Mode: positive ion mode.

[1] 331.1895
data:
- [145.067, 14]
- [159.083, 28]
- [171.083, 13]
- [203.108, 100, "C13H15O2+"]
- [204.111, 18]
- [215.108, 17, "C14H15O2+"]
- [229.123, 12, "C15H17O2+"]
- [267.173, 10]
- [313.178, 14]
- [331.190, 14, "C20H27O4+ precursor"]
Annotation: [M+H]+ of C20H26O4; probably 15-Hydroxy-7-oxodehydroabietic acid, CC(C)(O)c1ccc2c(c1)C(=O)CC1C(C)(C(=O)O)CCCC21C or a near isomer. Elutes at 4.6 min.
Candidates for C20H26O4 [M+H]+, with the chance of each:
- 15-Hydroxy-7-oxodehydroabietic acid, CC(C)(O)c1ccc2c(c1)C(=O)CC1C(C)(C(=O)O)CCCC21C: 0.32
- other: 0.68

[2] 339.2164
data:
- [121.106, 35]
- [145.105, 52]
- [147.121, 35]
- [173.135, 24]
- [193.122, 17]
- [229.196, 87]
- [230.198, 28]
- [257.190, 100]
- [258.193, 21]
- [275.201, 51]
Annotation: Composition C19H31O5+; not identified further. A better scan would help confirm this. Elutes at 4.6 min.

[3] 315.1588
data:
- [157.068, 6]
- [171.082, 7, "C12H11O+"]
- [187.077, 100, "C12H11O2+"]
- [188.080, 12]
- [199.076, 18, "C13H11O2+"]
- [213.092, 26, "C14H13O2+"]
- [214.096, 4]
- [227.144, 5, "C16H19O+ loss of C3H4O3"]
- [269.153, 5, "C18H21O2+ loss of CH2O2"]
- [315.158, 10, "C19H23O4+ precursor"]
Annotation: [M+H]+ of C19H22O4; best candidate, uncertain: CC(=O)c1ccc2c(c1)C(=O)CC1C(C)(C(=O)O)CCCC21C. Likely class: Prenol lipids. Elutes at 4.7 min.
Candidates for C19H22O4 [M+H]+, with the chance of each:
- CC(=O)c1ccc2c(c1)C(=O)CC1C(C)(C(=O)O)CCCC21C: 0.60
- other: 0.40

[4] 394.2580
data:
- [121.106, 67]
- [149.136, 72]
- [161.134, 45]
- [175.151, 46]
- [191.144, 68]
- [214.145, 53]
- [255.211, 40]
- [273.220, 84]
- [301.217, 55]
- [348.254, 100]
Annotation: Likely formula C22H35NO5 ([M+H]+, ion C22H36NO5+). Elutes at 4.9 min.

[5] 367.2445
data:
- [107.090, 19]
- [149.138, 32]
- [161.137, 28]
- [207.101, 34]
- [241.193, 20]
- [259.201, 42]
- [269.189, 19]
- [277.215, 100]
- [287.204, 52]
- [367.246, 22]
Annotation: Best ion formula, uncertain: C19H36NaO5+. Elutes at 4.9 min.

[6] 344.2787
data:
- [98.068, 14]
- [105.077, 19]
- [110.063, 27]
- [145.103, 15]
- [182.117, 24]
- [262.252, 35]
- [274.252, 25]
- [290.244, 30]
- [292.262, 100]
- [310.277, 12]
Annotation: Composition C19H38NO4+; not identified further. Elutes at 4.9 min.

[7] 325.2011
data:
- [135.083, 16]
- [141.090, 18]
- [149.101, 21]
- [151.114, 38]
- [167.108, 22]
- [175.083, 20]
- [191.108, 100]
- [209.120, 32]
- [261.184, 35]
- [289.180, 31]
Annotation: Low-mass fragments fit 167.108 C10H15O2+. No formula scored well. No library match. Elutes at 5.0 min.

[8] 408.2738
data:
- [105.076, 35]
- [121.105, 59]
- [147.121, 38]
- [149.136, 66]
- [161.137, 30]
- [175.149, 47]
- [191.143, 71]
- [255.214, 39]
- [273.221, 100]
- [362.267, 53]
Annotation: No formula scored well. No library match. Elutes at 5.0 min.

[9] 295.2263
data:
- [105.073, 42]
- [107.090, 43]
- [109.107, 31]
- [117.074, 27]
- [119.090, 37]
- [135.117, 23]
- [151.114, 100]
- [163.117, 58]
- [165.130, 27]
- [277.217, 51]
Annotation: Composition C18H31O3+; not identified further. A better scan would help confirm this. Much of the strong signal is not assigned to this ion. Elutes at 5.1 min.

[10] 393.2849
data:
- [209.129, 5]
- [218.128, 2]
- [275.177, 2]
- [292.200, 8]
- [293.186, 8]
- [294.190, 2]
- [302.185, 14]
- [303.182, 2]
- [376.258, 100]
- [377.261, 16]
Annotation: Best ion formula, uncertain: C21H37N4O3+. This ion alone may not settle the call. Elutes at 5.2 min.

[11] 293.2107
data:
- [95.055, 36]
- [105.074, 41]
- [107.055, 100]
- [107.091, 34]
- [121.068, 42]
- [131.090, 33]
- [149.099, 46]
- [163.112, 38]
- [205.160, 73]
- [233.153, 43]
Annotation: Composition C18H29O3+; not identified further. A better scan would help confirm this. Much of the strong signal is not assigned to this ion. Elutes at 5.2 min.

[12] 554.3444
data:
- [104.111, 24]
- [184.075, 100, "C5H15NO4P+"]
- [185.078, 5]
- [222.094, 12]
- [224.103, 4]
- [247.082, 4]
- [256.093, 17]
- [299.108, 4]
- [312.117, 12]
- [368.191, 4]
Annotation: Likely formula C26H52NO9P ([M+H]+, ion C26H53NO9P+). Likely class: Glycerophospholipids. A better scan would help confirm this. Elutes at 5.3 min.
Candidates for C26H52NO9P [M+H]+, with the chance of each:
- CC(=O)OC(COCCCCCCCCCCCCCCCC(=O)O)COP(=O)([O-])OCC[N+](C)(C)C: 0.08
- other: 0.92

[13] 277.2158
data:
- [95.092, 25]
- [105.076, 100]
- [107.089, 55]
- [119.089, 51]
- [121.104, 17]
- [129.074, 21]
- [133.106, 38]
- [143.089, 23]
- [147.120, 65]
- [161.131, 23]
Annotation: Composition C18H29O2+; not identified further. A better scan would help confirm this. Much of the strong signal is not assigned to this ion. Elutes at 5.3 min.

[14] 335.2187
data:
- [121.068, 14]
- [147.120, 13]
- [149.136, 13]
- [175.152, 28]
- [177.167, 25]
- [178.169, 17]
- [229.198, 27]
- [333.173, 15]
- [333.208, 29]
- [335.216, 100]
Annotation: No formula scored well. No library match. Elutes at 5.3 min.

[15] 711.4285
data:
- [207.100, 100, "C10H16NaO3+"]
- [208.105, 12]
- [221.112, 16]
- [279.122, 12, "C13H20NaO5+"]
- [333.203, 25]
- [334.209, 10]
- [367.210, 63]
- [368.216, 12]
- [369.157, 8, "C18H25O8+"]
- [398.235, 10]
Annotation: Best ion formula, uncertain: C36H64NaO12+. Elutes at 5.3 min.

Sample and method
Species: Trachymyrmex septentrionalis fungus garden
Mass spectrometer: maXis
Run details: extract: dichloromethane:methanol 2:1; time: day 0; treatment: PBS control; material: fungus garden
Title: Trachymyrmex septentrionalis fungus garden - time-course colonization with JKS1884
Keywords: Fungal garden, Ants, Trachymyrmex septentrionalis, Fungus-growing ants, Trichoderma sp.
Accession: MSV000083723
